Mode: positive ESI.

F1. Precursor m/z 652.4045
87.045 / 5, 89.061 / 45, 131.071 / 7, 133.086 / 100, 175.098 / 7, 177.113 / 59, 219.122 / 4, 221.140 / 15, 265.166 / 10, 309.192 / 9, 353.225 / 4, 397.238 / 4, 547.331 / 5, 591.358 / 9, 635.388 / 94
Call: [M+NH4]+ of C28H58O15, probably HO-PEG14-OH, OCCOCCOCCOCCOCCOCCOCCOCCOCCOCCOCCOCCOCCOCCO. Confidence 0.85. Retention 13.5 min.
Peak assignments: 635.388: C28H59O15+ (loss of NH3); 591.358: C26H55O14+ (loss of C2H7NO); 547.331: C24H51O13+ (loss of C4H11NO2); 353.225: C27H29+; 309.192: C14H29O7+; 265.166: C12H25O6+; 221.140: C10H21O5+; 219.122: C10H19O5+; 177.113: C8H17O4+; 175.098: C8H15O4+; 133.086: C6H13O3+; 131.071: C6H11O3+; 89.061: C4H9O2+; 87.045: C4H7O2+
Chance of each structure for C28H58O15 [M+NH4]+: HO-PEG14-OH, OCCOCCOCCOCCOCCOCCOCCOCCOCCOCCOCCOCCOCCOCCO: 0.85; none of these: 0.15

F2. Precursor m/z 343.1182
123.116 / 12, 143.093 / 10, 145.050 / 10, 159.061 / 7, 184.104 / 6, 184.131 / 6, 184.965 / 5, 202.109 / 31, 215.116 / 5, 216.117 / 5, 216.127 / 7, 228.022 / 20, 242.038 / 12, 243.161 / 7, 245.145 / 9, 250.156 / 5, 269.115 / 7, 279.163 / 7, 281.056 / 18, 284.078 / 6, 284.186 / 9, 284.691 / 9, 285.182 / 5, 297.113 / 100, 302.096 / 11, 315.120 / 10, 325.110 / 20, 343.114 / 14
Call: Ion C19H19O6+, likely [M+H]+ of C19H18O6; structure open. Confidence 0.71. Retention 13.2 min.
Peak assignments: 325.110: C19H17O5+ (loss of H2O); 297.113: C18H17O4+ (loss of CH2O2); 145.050: C6H9O4+ (loss of C13H10O2)

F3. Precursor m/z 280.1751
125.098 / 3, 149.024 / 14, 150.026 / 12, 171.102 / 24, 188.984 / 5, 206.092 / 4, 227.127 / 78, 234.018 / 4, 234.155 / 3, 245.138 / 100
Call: Tentatively the lipid MG 9:1;O2 (C12H22O6, [M+NH4]+). Confidence 0.57. Retention 13.4 min.
Peak assignments: 245.138: C12H21O5+ (loss of H2O + NH3); 227.127: C12H19O4+ (loss of 2 H2O + NH3); 171.102: C9H15O3+ (loss of C3H11NO3)

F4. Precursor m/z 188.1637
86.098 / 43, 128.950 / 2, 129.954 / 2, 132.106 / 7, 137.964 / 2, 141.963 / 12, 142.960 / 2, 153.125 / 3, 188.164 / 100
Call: Formula candidates: C10H22NO2+ (score 0.13, explains 30%). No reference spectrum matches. Retention 13.3 min.

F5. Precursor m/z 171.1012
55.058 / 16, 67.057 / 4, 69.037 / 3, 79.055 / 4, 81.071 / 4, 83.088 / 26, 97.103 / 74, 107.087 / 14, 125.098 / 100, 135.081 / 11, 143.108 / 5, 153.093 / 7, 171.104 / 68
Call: Ion formula C9H15O3+; adduct and structure open. A better scan would help confirm this. Confidence 0.98. Retention 13.6 min.
Peak assignments: 171.104: C9H15O3+ precursor; 153.093: C9H13O2+ (loss of H2O); 143.108: C8H15O2+ (loss of CO); 135.081: C9H11O+ (loss of 2 H2O); 125.098: C8H13O+ (loss of CH2O2); 107.087: C8H11+ (loss of CH2O2 + H2O); 81.071: C6H9+ (loss of C3H6O3)

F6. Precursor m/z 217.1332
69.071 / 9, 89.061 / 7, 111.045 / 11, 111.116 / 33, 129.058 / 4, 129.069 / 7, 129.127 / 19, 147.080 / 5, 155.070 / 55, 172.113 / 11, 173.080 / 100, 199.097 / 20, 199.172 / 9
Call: Losses from the precursor: CH3NO to 172.113. Low-mass fragments fit 172.113 C12H14N+, 111.116 C8H15+, 69.071 C5H9+. Formula: undetermined. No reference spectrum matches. Retention 13.4 min.

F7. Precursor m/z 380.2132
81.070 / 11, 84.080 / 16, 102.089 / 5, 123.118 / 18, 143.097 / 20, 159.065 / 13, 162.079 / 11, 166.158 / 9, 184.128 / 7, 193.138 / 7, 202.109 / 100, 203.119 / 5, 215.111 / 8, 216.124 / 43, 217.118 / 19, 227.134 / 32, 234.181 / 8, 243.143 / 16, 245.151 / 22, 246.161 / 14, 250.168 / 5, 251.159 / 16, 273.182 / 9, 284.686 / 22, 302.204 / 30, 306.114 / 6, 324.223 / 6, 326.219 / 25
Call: Low-mass fragments fit 123.118 C9H15+, 84.080 C5H10N+. Possible markers: 84.080 (lysine or pipecolate immonium). Formula: undetermined. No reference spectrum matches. Retention 13.6 min.

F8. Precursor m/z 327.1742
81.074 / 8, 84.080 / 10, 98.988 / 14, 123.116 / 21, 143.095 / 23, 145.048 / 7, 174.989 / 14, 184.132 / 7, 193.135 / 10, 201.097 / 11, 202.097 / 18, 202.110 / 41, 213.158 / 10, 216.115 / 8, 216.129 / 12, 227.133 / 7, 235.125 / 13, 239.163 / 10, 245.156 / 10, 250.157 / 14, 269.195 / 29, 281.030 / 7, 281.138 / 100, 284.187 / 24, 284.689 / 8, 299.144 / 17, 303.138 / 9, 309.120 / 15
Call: Losses from the precursor: C2H4 to 299.144. Low-mass fragments fit 84.080 C5H10N+. Formula: undetermined. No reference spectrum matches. Retention 13.2 min.

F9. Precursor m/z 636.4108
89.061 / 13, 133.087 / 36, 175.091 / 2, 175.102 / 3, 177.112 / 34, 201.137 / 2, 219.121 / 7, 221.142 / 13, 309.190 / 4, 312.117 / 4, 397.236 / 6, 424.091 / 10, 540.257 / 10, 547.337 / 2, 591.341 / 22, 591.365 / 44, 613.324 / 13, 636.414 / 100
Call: Tentative composition C28H62NO14+. A better scan would help confirm this. Confidence 0.67. Retention 13.3 min.
Peak assignments: 636.414: C28H62NO14+ precursor; 591.365: C26H55O14+ (loss of C2H7N); 547.337: C24H51O13+ (loss of C4H11NO); 309.190: C14H29O7+; 177.112: C8H17O4+; 133.087: C6H13O3+; 89.061: C4H9O2+

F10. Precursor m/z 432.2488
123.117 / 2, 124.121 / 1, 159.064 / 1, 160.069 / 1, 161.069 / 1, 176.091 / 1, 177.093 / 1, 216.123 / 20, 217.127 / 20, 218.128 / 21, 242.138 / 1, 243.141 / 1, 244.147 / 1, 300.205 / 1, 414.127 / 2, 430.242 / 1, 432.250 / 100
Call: Tentative composition C21H36NO8+. The selected precursor is its M+2 isotope peak. Retention 13.6 min.

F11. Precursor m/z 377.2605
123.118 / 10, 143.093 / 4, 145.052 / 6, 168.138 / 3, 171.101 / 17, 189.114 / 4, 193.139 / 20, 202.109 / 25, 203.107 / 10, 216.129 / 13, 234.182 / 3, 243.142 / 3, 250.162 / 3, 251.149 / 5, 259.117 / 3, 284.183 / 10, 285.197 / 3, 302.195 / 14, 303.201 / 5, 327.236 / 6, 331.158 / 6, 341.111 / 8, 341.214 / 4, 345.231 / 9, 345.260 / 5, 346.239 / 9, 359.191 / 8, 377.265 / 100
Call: Low-mass fragments fit 123.118 C9H15+. Formula: undetermined. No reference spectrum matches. Retention 13.7 min.

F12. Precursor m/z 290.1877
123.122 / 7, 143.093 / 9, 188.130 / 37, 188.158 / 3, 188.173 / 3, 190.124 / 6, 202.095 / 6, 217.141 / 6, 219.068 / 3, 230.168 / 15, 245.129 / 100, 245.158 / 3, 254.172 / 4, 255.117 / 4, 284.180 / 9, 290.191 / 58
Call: Losses from the precursor: C2H7N to 245.129, C2H4O2 to 230.168. Formula candidates: C14H29NO3P+ (score 0.43, explains 47%). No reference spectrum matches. Retention 13.4 min.

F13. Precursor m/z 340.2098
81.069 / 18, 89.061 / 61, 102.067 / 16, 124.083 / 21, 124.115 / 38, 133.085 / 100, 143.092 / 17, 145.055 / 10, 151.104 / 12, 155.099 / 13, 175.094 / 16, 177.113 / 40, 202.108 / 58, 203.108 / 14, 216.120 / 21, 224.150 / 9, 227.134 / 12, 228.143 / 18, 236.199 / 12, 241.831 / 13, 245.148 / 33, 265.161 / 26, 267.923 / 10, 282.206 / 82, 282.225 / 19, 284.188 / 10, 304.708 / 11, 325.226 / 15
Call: Low-mass fragments fit 143.092 C5H11N4O+, 89.061 C4H9O2+. Possible markers: 89.061 (polyethylene glycol unit). Formula: undetermined. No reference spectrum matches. Retention 13.7 min.

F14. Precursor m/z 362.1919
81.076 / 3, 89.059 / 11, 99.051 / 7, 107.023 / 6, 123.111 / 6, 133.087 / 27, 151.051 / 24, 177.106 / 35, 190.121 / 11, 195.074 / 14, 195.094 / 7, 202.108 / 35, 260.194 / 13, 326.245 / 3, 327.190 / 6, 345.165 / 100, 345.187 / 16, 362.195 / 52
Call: Losses from the precursor: NH3 to 345.165. Low-mass fragments fit 89.059 C4H9O2+. Formula: undetermined. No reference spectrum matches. Retention 13.7 min.

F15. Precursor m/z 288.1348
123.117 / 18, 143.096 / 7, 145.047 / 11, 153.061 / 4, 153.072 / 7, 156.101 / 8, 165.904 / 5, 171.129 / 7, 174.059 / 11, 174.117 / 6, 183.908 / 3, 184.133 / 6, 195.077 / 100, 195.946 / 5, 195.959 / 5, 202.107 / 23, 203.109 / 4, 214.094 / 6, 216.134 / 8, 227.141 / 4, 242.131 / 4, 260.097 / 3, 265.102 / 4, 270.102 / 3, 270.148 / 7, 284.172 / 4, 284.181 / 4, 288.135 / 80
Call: Tentative composition C15H18N3O3+. Confidence 0.68. Retention 13.3 min.
Peak assignments: 288.135: C15H18N3O3+ precursor; 195.077: C9H11N2O3+ (loss of C6H7N); 156.101: C8H14NO2+ (loss of C7H4N2O); 123.117: C9H15+ (loss of C6H3N3O3)

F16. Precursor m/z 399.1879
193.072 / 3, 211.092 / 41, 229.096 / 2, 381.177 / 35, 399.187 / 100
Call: Losses from the precursor: H2O to 381.177. Formula candidates: C17H27N4O7+ (score 0.26, explains 90%); C23H25F2N2O2+ (score 0.23, explains 95%). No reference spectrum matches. Retention 13.7 min.

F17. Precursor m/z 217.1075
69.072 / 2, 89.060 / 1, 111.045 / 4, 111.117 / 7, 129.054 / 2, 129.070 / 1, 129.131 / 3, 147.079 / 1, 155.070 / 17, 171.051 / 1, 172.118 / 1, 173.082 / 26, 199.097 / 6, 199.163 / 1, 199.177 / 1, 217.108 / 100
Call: [M+H]+ of C10H16O5; best candidate, uncertain: Lactone G (AA-DEG), O=C1CCCCC(=O)OCCOCCO1. This ion alone may not settle the call. Confidence 0.51. Retention 13.4 min.
Peak assignments: 217.108: C10H17O5+ precursor; 199.097: C10H15O4+ (loss of H2O); 173.082: C8H13O4+ (loss of C2H4O); 155.070: C8H11O3+ (loss of C2H6O2); 129.054: C6H9O3+ (loss of C4H8O2); 111.117: C8H15+ (loss of C2H2O5); 111.045: C6H7O2+ (loss of C4H10O3); 89.060: C4H9O2+ (loss of C6H8O3)

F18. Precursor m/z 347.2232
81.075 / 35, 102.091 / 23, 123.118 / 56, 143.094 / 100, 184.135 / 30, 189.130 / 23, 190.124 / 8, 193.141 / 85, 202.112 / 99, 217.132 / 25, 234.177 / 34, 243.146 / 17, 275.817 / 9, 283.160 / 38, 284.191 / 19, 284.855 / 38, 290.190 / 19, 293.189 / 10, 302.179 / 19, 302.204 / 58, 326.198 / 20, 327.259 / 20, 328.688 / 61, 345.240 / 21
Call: Losses from the precursor: CH3NO to 302.204. Low-mass fragments fit 123.118 C9H15+. Formula: undetermined. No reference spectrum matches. Retention 13.5 min.

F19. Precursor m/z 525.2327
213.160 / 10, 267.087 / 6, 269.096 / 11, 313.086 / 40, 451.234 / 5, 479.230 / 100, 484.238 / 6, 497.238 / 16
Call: Losses from the precursor: CO to 497.238, CH2O2 to 479.230. Formula: undetermined. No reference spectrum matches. Retention 13.2 min.

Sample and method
Acquired on: TripleTOF 5600
Method: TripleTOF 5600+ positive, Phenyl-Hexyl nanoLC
Run type: pooled QC
Project: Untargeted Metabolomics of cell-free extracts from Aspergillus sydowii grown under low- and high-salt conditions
